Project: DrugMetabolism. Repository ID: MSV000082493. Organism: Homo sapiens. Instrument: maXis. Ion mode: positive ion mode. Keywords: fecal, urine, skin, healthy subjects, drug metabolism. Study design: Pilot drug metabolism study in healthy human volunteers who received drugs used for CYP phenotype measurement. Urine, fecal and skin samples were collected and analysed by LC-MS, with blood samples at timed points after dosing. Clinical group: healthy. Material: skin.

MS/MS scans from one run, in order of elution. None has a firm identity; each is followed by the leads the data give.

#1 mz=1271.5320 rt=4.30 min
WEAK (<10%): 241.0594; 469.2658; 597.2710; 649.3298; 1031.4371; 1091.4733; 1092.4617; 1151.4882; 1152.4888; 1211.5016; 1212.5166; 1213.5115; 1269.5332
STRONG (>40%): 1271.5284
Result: Precursor loses C2H4O2 to 1211.5016, C6H12O6 to 1091.4733.

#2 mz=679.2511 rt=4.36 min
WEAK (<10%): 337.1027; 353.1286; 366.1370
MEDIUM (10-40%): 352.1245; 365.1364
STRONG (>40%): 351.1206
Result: Ion formula probably C38H40NaO10+. Estimated probability 0.60.

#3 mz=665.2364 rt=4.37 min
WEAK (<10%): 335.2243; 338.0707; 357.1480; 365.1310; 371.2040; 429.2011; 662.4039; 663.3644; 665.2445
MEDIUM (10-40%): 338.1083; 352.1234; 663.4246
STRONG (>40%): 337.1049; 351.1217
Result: Formula candidates: C39H37O10+ (66% of fragment height).

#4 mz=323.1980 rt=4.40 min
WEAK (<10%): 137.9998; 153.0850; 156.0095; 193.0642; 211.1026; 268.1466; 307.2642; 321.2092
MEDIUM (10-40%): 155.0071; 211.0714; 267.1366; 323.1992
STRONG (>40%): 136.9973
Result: Ion formula probably C15H32O5P+. This scan alone may not settle the call. Much of the strong signal is not assigned to this ion.

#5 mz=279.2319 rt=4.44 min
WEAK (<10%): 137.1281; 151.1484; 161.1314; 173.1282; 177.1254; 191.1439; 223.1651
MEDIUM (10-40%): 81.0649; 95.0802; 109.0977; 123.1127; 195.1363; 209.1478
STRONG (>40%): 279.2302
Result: The ion is C18H31O2+. This scan alone may not settle the call. Much of the strong signal is not assigned to this ion.

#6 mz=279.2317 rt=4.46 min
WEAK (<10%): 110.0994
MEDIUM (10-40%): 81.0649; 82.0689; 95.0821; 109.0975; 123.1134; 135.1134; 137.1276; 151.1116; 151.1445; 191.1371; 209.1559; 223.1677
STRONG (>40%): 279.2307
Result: The ion is C18H31O2+. Much of the strong signal is not assigned to this ion.

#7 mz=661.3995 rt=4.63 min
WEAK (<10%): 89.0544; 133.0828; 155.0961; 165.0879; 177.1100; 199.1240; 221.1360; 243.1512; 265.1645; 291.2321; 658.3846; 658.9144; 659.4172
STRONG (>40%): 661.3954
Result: Ion formula probably C30H61O15+.

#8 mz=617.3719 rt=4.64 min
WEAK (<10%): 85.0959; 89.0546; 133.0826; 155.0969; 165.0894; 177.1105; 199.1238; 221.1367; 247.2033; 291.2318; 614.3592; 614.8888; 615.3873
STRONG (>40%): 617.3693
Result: Ion formula probably C28H57O14+. This scan alone may not settle the call.

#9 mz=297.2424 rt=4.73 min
WEAK (<10%): 95.0816; 121.0982; 137.1294; 184.1403; 233.2258 [C17H29+ (CH2O2 + H2O lost)]; 252.2394; 280.2339
MEDIUM (10-40%): 141.1240; 153.1239; 169.1558; 279.2307 [C18H31O2+ (H2O lost)]; 297.2420 [C18H33O3+ precursor]
STRONG (>40%): 183.1361 [C11H19O2+ (C7H14O lost)]; 251.2373 [C17H31O+ (CH2O2 lost)]
Result: Likely formula C18H32O3 ([M+H]+, ion C18H33O3+). Estimated probability 0.85.

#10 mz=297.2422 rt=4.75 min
WEAK (<10%): 81.0640; 107.0822; 154.1269
MEDIUM (10-40%): 135.1142; 169.1560; 183.1351; 233.2243 [C17H29+ (CH2O2 + H2O lost)]; 243.2079 [C18H27+ (3 H2O lost)]; 251.2363 [C17H31O+ (CH2O2 lost)]; 261.2205 [C18H29O+ (2 H2O lost)]; 280.2351; 297.2417 [C18H33O3+ precursor]
STRONG (>40%): 153.1245; 279.2306 [C18H31O2+ (H2O lost)]
Result: Likely formula C18H32O3 ([M+H]+, ion C18H33O3+). Estimated probability 0.85.

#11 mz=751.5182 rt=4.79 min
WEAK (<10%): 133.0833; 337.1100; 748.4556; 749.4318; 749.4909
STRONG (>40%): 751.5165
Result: The ion is C37H76NaO13+. This ion alone may not settle the call.

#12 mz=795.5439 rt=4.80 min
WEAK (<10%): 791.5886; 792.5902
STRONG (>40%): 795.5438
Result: Ion formula probably C39H80NaO14+. This ion alone may not settle the call.

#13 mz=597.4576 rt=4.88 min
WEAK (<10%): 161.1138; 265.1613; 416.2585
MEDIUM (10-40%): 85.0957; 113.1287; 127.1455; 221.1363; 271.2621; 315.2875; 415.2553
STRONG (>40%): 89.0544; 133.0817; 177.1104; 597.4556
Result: Likely formula C31H64O10 ([M+H]+, ion C31H65O10+).

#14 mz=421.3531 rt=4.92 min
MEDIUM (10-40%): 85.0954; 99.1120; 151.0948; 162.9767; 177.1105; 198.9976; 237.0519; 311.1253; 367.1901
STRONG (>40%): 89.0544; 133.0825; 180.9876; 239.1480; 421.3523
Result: Likely formula C23H48O6 ([M+H]+, ion C23H49O6+). Much of the strong signal is not assigned to this ion.

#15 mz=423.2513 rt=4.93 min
WEAK (<10%): 134.9811; 152.9922; 162.9762; 181.9912; 255.0625 [C8H16O7P+ (C12H24 lost)]; 349.1779 [C16H30O6P+ (C4H10O lost)]; 421.3538
MEDIUM (10-40%): 198.9985 [C4H8O7P+]; 237.0513 [C8H14O6P+ (C12H26O lost)]; 293.1149 [C12H22O6P+ (C8H18O lost)]; 311.1252 [C12H24O7P+ (C8H16 lost)]; 367.1881 [C16H32O7P+ (C4H8 lost)]; 423.2506 [C20H40O7P+ precursor]
STRONG (>40%): 180.9877 [C4H6O6P+]
Result: Likely dibutyl 2-dibutoxyphosphorylbutanedioate, CCCCOC(=O)CC(C(=O)OCCCC)P(=O)(OCCCC)OCCCC (C20H39O7P, [M+H]+). Estimated probability 0.76.
Chance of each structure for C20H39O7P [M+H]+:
  0.76 dibutyl 2-dibutoxyphosphorylbutanedioate, CCCCOC(=O)CC(C(=O)OCCCC)P(=O)(OCCCC)OCCCC
  0.24 not listed

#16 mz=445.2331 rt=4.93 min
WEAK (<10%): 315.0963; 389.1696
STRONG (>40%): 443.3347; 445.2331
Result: Ion formula probably C20H39NaO7P+. Much of the strong signal is not assigned to this ion.

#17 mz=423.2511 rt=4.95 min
WEAK (<10%): 134.9803; 152.9917; 181.9911; 255.0629 [C8H16O7P+ (C12H24 lost)]; 368.1918
MEDIUM (10-40%): 162.9767 [C4H4O5P+]; 198.9988 [C4H8O7P+]; 237.0513 [C8H14O6P+ (C12H26O lost)]; 293.1144 [C12H22O6P+ (C8H18O lost)]; 311.1256 [C12H24O7P+ (C8H16 lost)]; 349.1779 [C16H30O6P+ (C4H10O lost)]; 367.1885 [C16H32O7P+ (C4H8 lost)]; 423.2511 [C20H40O7P+ precursor]
STRONG (>40%): 180.9878 [C4H6O6P+]
Result: Likely dibutyl 2-dibutoxyphosphorylbutanedioate, CCCCOC(=O)CC(C(=O)OCCCC)P(=O)(OCCCC)OCCCC (C20H39O7P, [M+H]+). Estimated probability 0.76.
Chance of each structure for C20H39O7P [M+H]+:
  0.76 dibutyl 2-dibutoxyphosphorylbutanedioate, CCCCOC(=O)CC(C(=O)OCCCC)P(=O)(OCCCC)OCCCC
  0.24 not listed

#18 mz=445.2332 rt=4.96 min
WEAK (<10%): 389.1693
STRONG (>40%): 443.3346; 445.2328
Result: The ion is C20H39NaO7P+. This ion alone may not settle the call. Much of the strong signal is not assigned to this ion.

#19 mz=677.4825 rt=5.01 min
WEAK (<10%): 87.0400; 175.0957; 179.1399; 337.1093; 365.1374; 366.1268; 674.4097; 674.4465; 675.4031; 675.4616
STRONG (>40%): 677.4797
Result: The ion is C34H70NaO11+. This ion alone may not settle the call.

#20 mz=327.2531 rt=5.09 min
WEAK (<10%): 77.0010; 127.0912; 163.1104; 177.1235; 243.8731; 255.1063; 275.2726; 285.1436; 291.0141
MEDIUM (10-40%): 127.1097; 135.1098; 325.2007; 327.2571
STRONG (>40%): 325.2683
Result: Ion formula probably C19H35O4+. This scan alone may not settle the call. Much of the strong signal is not assigned to this ion.

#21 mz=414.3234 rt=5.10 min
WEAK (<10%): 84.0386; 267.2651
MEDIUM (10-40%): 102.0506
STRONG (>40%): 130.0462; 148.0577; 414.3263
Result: Ion formula probably C23H44NO5+. This scan alone may not settle the call.

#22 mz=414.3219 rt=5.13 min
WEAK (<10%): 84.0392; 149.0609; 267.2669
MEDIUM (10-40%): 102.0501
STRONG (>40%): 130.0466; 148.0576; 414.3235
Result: The ion is C23H44NO5+. This scan alone may not settle the call. Much of the strong signal is not assigned to this ion.

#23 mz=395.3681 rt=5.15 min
WEAK (<10%): 81.0646; 95.0799; 119.0830; 133.0983; 147.1138; 157.0992 [C12H13+]; 159.1151 [C12H15+]; 173.1322 [C13H17+]; 199.1459 [C15H19+ (C14H28 lost)]; 213.1614 [C16H21+ (C13H26 lost)]; 255.2079 [C19H27+ (C10H20 lost)]; 275.2706 [C20H35+ (C9H12 lost)]
MEDIUM (10-40%): 145.0989 [C11H13+]
STRONG (>40%): 395.3670 [C29H47+ precursor]
Result: Ion formula probably C29H47+. This scan alone may not settle the call. Estimated probability 0.85.

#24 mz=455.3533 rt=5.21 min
WEAK (<10%): 95.0790
MEDIUM (10-40%): 121.0952; 173.1264; 245.2249 [C18H29+]; 246.2336; 269.2280 [C20H29+ (C10H18O3 lost)]; 326.2936; 395.3293 [C28H43O+ (C2H4O2 lost)]; 409.3470 [C29H45O+ (CH2O2 lost)]; 437.3488; 437.3642; 453.3156
STRONG (>40%): 325.2873 [C24H37+ (C6H10O3 lost)]; 455.3476 [C30H47O3+ precursor]
Result: Ion formula probably C30H47O3+. Estimated probability 0.84.
Chance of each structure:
  0.07 Moronic acid, CC1(C)C=C2C3CCC4C5(C)CCC(=O)C(C)(C)C5CCC4(C)C3(C)CCC2(C(=O)O)CC1 as [M+H]+
  0.04 CC(=O)OC1CCC2(C)C(=CCC3C2CCC2(C)C(C(C)C(=O)C=C(C)C(C)C)CCC32)C1 as [M+H]+
  0.03 Hederagenin, CC1(C)CCC2(C(=O)O)CCC3(C)C(=CCC4C5(C)CCC(O)C(C)(CO)C5CCC43C)C2C1 as [M+H-H2O]+
  0.86 not listed

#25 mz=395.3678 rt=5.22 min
WEAK (<10%): 81.0649; 131.0822; 133.0980; 147.1131; 157.0974; 159.1145 [C12H15+]; 173.1303 [C13H17+]; 187.1480 [C14H19+]; 213.1620 [C16H21+ (C13H26 lost)]; 241.1954 [C18H25+ (C11H22 lost)]; 255.2088 [C19H27+ (C10H20 lost)]; 275.2708 [C20H35+ (C9H12 lost)]
MEDIUM (10-40%): 145.0993 [C11H13+]
STRONG (>40%): 395.3674 [C29H47+ precursor]
Result: Ion formula probably C29H47+. Likely class: Steroids and steroid derivatives. Estimated probability 0.88.
Chance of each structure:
  0.19 Ikshusterol, CCC(CCC(C)C1CCC2C3C(O)C=C4CC(O)CCC4(C)C3CCC12C)C(C)C as [M+H-2H2O]+
  0.04 Stigmast-4-ene-3,6-diol, CCC(CCC(C)C1CCC2C3CC(O)C4=CC(O)CCC4(C)C3CCC12C)C(C)C as [M+H-2H2O]+
  0.04 CCC(CCC(C)C1CCC2C3C=CC4=CC=CCC4(C)C3CCC12C)C(C)C as [M+H]+
  0.73 not listed

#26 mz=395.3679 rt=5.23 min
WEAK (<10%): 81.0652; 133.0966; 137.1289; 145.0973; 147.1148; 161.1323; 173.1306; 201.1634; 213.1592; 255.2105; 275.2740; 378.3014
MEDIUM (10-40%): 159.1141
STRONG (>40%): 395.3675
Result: Ion formula probably C29H47+.

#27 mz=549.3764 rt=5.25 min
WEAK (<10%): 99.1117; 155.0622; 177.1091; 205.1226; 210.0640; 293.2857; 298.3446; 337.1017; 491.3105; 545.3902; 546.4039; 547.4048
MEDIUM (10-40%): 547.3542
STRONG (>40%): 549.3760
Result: Ion formula probably C32H53O7+. This scan alone may not settle the call.

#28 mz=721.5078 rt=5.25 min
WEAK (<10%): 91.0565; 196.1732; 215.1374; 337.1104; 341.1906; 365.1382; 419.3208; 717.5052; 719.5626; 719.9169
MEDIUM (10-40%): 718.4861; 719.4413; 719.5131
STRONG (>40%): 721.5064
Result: The ion is C36H74NaO12+. This ion alone may not settle the call.

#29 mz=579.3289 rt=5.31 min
MEDIUM (10-40%): 234.9987 [C7H8O7P+]; 237.0500 [C8H14O6P+]; 244.9837 [C8H6O7P+]; 293.1144; 319.0573; 375.1210; 393.1311 [C16H26O9P+ (C12H26O lost)]; 450.1996; 505.2544 [C24H42O9P+ (C4H10O lost)]; 523.2660 [C24H44O10P+ (C4H8 lost)]
STRONG (>40%): 180.9876 [C4H6O6P+]; 262.9944; 449.1947 [C20H34O9P+ (C8H18O lost)]; 579.3300 [C28H52O10P+ precursor]
Result: Ion formula probably C28H52O10P+. Estimated probability 0.67.
